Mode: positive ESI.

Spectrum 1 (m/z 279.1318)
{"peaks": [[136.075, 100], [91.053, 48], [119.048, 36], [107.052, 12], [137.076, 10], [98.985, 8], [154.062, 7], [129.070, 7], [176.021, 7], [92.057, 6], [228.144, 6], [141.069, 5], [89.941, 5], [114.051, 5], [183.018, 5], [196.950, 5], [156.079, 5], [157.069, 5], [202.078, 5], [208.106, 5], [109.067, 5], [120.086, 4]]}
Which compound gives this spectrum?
C14H19N2O4+; most likely C14H18N2O4 as [M+H]+. No structure assigned. Class: Carboxylic acids and derivatives. It comes off at 2.4 min.
Peak formulas, by exact mass: 91.053: C7H7+; 119.048: C8H7O+; 129.070: C10H9+; 136.075: C8H10NO+; 141.069: C11H9+; 156.079: C11H10N+

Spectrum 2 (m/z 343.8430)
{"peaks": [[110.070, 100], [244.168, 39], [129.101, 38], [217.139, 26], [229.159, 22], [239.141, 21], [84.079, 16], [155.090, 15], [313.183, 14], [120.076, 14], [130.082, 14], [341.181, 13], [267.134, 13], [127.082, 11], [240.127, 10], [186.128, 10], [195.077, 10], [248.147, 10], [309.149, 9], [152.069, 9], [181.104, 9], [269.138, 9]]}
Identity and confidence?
By mass alone: 84.079 C5H10N+. Often a marker: 84.079 (lysine or pipecolate immonium); isomers are possible. It comes off at 2.7 min.

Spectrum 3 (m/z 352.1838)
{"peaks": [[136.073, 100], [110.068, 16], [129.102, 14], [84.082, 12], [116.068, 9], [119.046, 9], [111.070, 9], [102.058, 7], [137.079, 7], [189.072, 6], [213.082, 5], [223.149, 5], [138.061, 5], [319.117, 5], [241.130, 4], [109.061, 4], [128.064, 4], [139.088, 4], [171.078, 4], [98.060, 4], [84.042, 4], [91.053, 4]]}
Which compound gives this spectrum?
C17H26N3O5+; most likely C17H25N3O5 as [M+H]+. No structure assigned. It comes off at 2.7 min.
Peak formulas, by exact mass: 84.042: C4H6NO+; 91.053: C7H7+; 98.060: C5H8NO+; 109.061: C2H9N2O3+; 116.068: C5H10NO2+; 119.046: C3H7N2O3+; 129.102: C6H13N2O+; 137.079: C5H13O4+; 241.130: C15H17N2O+
Ranked candidates for C17H25N3O5 [M+H]+: 0.05 Tyr-Val-Ala, CC(NC(=O)C(NC(=O)C(N)Cc1ccc(O)cc1)C(C)C)C(=O)O; 0.05 Tyr-Gly-Leu, CC(C)CC(NC(=O)CNC(=O)C(N)Cc1ccc(O)cc1)C(=O)O; 0.04 Tyr-Ala-Val, CC(NC(=O)C(N)Cc1ccc(O)cc1)C(=O)NC(C(=O)O)C(C)C; 0.86 something else

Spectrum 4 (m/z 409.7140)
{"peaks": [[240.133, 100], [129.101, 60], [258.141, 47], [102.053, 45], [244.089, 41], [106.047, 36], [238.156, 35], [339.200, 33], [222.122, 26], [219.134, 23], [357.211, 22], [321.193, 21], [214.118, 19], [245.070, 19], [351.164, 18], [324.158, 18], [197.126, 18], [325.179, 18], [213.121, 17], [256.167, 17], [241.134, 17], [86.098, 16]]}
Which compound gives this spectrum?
By mass alone: 106.047 C3H8NO3+, 102.053 C4H8NO2+, 86.098 C5H12N+. Often a marker: 86.098 (leucine or isoleucine immonium); isomers are possible. It comes off at 2.8 min.

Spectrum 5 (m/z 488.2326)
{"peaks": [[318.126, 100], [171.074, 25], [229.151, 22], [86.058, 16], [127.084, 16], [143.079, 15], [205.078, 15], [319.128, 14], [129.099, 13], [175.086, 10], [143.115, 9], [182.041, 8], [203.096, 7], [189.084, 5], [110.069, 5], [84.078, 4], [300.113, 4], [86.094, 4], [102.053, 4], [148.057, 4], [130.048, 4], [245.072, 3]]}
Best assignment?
Ion formula probably C24H34N5O4S+. This scan alone may not settle the call. It comes off at 2.8 min.
Peak formulas, by exact mass: 84.078: C5H10N+; 86.094: C5H12N+; 110.069: C5H8N3+; 175.086: C10H11N2O+; 205.078: C11H13N2S+
Ranked candidates for C24H33N5O4S [M+H]+: 0.25 Cc1ncsc1-c1ccc(CNC(=O)C2CC(O)CN2C(=O)C(NC(=O)CN)C(C)(C)C)cc1; 0.75 something else

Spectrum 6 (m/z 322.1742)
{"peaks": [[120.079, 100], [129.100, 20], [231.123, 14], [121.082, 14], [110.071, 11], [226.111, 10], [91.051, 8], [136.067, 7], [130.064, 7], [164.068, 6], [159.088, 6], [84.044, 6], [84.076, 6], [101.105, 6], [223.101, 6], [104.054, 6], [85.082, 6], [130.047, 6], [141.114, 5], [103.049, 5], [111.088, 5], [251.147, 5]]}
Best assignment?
Ion formula probably C16H24N3O4+. It comes off at 2.8 min.
Peak formulas, by exact mass: 84.044: C4H6NO+; 91.051: C2H7N2O2+; 101.105: C5H13N2+; 103.049: C3H7N2O2+; 110.071: C5H8N3+; 120.079: C8H10N+; 129.100: C6H13N2O+; 130.047: C5H8NO3+; 130.064: C9H8N+; 164.068: C9H10NO2+

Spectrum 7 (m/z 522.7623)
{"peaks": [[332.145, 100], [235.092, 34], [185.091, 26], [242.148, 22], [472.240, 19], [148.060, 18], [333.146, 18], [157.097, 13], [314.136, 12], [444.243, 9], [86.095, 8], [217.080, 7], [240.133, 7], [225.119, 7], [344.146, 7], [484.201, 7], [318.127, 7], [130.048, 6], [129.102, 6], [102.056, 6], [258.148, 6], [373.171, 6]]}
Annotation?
By mass alone: 102.056 C4H8NO2+, 86.095 C5H12N+. It comes off at 2.9 min.

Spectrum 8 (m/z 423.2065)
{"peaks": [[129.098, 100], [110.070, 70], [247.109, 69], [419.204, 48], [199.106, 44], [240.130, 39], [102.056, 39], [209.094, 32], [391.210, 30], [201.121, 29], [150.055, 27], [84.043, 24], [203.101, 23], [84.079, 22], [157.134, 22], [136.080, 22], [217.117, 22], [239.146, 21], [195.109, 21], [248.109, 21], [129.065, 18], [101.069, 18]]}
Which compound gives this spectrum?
By mass alone: 157.134 C8H17N2O+, 102.056 C4H8NO2+, 101.069 C4H9N2O+, 84.079 C5H10N+. Often a marker: 84.079 (lysine or pipecolate immonium); isomers are possible. It comes off at 2.9 min.

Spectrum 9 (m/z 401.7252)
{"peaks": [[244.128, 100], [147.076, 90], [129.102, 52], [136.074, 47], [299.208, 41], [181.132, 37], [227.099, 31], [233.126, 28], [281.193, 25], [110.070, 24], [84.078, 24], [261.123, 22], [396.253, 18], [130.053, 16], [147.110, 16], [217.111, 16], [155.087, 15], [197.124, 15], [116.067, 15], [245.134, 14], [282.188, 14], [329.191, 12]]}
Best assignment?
By mass alone: 147.110 C6H15N2O2+, 84.078 C5H10N+. Often a marker: 84.078 (lysine or pipecolate immonium); isomers are possible. It comes off at 2.9 min.

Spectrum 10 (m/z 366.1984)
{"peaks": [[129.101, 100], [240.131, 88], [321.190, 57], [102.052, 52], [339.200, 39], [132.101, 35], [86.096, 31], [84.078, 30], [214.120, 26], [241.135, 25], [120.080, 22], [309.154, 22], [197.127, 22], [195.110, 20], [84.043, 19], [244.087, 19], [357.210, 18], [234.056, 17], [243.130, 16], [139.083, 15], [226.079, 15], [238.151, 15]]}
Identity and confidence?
Ion formula probably C18H28N3O5+. This spectrum alone may not be enough to confirm it. It comes off at 2.9 min.
Peak formulas, by exact mass: 84.043: C4H6NO+; 84.078: C5H10N+; 86.096: C5H12N+; 102.052: C4H8NO2+; 120.080: C8H10N+; 129.101: C6H13N2O+; 132.101: C6H14NO2+; 195.110: C10H15N2O2+; 197.127: C10H17N2O2+; 214.120: C14H16NO+; 226.079: C9H12N3O4+; 240.131: C11H18N3O3+; 243.130: C11H19N2O4+

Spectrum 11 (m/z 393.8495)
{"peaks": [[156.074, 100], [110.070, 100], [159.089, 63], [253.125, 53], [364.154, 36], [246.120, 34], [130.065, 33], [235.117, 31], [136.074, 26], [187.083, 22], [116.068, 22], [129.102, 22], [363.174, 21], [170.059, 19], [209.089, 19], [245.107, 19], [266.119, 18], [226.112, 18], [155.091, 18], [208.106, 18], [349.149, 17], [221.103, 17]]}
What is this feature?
By mass alone: 130.065 C9H8N+, 116.068 C5H10NO2+. Often a marker: 130.065 (indole methylene); isomers are possible. It comes off at 2.9 min.

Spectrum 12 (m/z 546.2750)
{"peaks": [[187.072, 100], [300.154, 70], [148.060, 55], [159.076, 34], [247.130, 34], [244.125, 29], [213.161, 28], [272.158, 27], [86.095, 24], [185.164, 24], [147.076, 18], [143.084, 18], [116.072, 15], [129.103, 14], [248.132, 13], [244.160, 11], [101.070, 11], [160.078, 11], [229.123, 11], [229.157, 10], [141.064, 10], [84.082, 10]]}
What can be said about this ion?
C23H40N5O10+; most likely C23H39N5O10 as [M+H]+. No structure assigned. This scan alone may not settle the call. It comes off at 3.0 min.
Peak formulas, by exact mass: 84.082: C5H10N+; 86.095: C5H12N+; 101.070: C4H9N2O+; 141.064: C6H9N2O2+; 143.084: C11H11+; 147.076: C5H11N2O3+; 159.076: C6H11N2O3+; 185.164: C10H21N2O+; 187.072: C7H11N2O4+; 213.161: C16H21+; 229.123: C15H17O2+; 229.157: C16H21O+; 272.158: C12H22N3O4+

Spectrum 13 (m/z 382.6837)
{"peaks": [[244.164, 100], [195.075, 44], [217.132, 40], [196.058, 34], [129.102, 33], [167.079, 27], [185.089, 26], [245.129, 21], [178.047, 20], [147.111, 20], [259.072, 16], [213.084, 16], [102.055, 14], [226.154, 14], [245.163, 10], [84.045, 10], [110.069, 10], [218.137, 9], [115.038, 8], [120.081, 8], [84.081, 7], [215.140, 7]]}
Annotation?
By mass alone: 102.055 C4H8NO2+, 84.081 C5H10N+, 84.045 C4H6NO+. It comes off at 3.0 min.

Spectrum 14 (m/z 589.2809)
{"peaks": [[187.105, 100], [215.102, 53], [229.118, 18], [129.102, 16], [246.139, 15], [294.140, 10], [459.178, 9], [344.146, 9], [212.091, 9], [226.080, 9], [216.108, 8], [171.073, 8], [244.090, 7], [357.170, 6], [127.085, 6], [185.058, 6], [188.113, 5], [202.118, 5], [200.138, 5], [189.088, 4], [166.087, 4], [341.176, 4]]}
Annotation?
C24H41N6O11+; most likely C24H40N6O11 as [M+H]+. No structure assigned. This scan alone may not settle the call. It comes off at 3.0 min.
Peak formulas, by exact mass: 127.085: C6H11N2O+; 129.102: C6H13N2O+; 166.087: C9H12NO2+; 187.105: C8H15N2O3+; 188.113: C6H14N5O2+; 200.138: C9H18N3O2+; 202.118: C8H16N3O3+; 226.080: C9H12N3O4+; 244.090: C9H14N3O5+; 344.146: C14H22N3O7+
Ranked candidates for C24H40N6O11 [M+H]+: 0.07 CC(C)CC(NC(=O)C(CC(N)=O)NC(=O)C(CCC(=O)O)NC(=O)C(NC(=O)C(N)CC(=O)O)C(C)C)C(=O)O (in silico); 0.04 CCC(C)C(NC(=O)C(CC(N)=O)NC(=O)C(CCC(=O)O)NC(=O)C(NC(=O)C(N)CC(=O)O)C(C)C)C(=O)O (in silico); 0.89 something else

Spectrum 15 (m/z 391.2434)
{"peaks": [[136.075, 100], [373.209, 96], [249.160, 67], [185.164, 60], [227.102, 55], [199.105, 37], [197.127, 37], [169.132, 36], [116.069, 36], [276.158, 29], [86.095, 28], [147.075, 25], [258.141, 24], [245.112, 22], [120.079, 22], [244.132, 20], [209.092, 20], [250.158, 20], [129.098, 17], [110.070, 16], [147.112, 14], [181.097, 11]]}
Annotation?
By mass alone: 116.069 C5H10NO2+, 86.095 C5H12N+. Often a marker: 86.095 (leucine or isoleucine immonium); isomers are possible. It comes off at 3.1 min.

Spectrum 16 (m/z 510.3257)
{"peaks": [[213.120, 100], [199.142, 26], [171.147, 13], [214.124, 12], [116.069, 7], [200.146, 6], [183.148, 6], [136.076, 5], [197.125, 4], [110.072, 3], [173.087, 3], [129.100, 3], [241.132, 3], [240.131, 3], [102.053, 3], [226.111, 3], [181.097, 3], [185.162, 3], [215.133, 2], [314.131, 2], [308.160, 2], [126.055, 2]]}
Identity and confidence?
Likely CC(C)C(N)C(=O)NC(C(=O)NC(C(=O)N1CCCC1C(=O)N1CCCC1C(=O)O)C(C)C)C(C)C or a close isomer (C25H43N5O6, [M+H]+). Class: Polypeptides. It comes off at 3.1 min.
Peak formulas, by exact mass: 116.069: C5H10NO2+; 136.076: C8H10NO+; 171.147: C9H19N2O+; 183.148: C10H19N2O+; 199.142: C10H19N2O2+
Ranked candidates for C25H43N5O6 [M+H]+: 0.74 CC(C)C(N)C(=O)NC(C(=O)NC(C(=O)N1CCCC1C(=O)N1CCCC1C(=O)O)C(C)C)C(C)C; 0.26 something else

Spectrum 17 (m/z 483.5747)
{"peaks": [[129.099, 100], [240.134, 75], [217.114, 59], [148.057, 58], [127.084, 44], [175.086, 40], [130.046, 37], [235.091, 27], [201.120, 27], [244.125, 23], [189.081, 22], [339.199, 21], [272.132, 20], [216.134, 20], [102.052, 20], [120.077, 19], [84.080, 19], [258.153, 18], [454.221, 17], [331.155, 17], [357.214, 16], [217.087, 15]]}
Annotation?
By mass alone: 84.080 C5H10N+. Often a marker: 84.080 (lysine or pipecolate immonium); isomers are possible. It comes off at 3.1 min.

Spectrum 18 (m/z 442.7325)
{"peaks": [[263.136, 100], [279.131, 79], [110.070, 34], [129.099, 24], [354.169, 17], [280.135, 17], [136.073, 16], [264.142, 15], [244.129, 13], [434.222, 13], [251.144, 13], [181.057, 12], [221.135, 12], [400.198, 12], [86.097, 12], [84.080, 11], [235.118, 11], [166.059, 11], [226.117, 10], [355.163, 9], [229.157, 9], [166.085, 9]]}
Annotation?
By mass alone: 86.097 C5H12N+, 84.080 C5H10N+. It comes off at 3.1 min.

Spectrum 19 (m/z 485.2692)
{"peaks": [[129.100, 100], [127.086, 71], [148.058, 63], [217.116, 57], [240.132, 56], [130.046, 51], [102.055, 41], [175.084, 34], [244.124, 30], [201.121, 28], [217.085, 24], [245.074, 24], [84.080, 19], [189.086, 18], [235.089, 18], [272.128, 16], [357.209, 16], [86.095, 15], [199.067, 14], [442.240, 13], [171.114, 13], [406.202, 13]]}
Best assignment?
By mass alone: 102.055 C4H8NO2+, 86.095 C5H12N+, 84.080 C5H10N+. Often a marker: 84.080 (lysine or pipecolate immonium); isomers are possible. It comes off at 3.1 min.

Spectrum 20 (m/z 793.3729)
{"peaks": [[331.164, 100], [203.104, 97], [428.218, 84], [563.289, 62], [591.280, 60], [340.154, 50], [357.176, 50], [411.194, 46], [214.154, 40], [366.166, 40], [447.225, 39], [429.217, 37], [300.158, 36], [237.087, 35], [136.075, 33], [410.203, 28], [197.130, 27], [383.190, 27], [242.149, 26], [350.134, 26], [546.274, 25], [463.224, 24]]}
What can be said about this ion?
Ion formula probably C35H53N8O13+. It comes off at 3.1 min.
Peak formulas, by exact mass: 136.075: C8H10NO+; 197.130: C15H17+; 214.154: C10H20N3O2+

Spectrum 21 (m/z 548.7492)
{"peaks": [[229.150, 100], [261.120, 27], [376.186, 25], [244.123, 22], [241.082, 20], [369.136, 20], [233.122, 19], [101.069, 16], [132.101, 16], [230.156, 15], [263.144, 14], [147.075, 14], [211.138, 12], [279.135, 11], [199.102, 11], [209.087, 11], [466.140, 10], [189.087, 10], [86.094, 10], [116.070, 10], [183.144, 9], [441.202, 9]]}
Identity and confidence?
By mass alone: 116.070 C5H10NO2+, 101.069 C4H9N2O+. It comes off at 3.1 min.

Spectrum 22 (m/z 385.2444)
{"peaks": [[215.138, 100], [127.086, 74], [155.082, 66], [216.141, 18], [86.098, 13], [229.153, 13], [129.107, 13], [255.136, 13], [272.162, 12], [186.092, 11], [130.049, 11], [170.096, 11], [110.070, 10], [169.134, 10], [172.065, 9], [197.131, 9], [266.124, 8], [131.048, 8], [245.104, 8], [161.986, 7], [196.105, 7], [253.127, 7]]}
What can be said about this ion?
C18H33N4O5+; most likely C18H32N4O5 as [M+H]+. No structure assigned. This scan alone may not settle the call. It comes off at 3.2 min.
Peak formulas, by exact mass: 110.070: C5H8N3+; 127.086: C6H11N2O+; 130.049: C5H8NO3+; 131.048: C9H7O+; 155.082: C7H11N2O2+; 169.134: C9H17N2O+; 170.096: C12H12N+; 186.092: C12H12NO+; 196.105: C9H14N3O2+; 197.131: C15H17+; 215.138: C10H19N2O3+; 229.153: C11H21N2O3+; 253.127: C11H17N4O3+; 272.162: C17H22NO2+

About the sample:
Organism or sample type: Mus musculus
Instrument: maXis
Preparation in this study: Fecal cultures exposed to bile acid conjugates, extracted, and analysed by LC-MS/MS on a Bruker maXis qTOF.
Treatment: Ile-conjugated bile acid
Material: fecal culture
Method: LC-MS maXis
Dose: 50 uM
Project: Fecul Cultures with Microbially Conjugated Bile Acids
Repository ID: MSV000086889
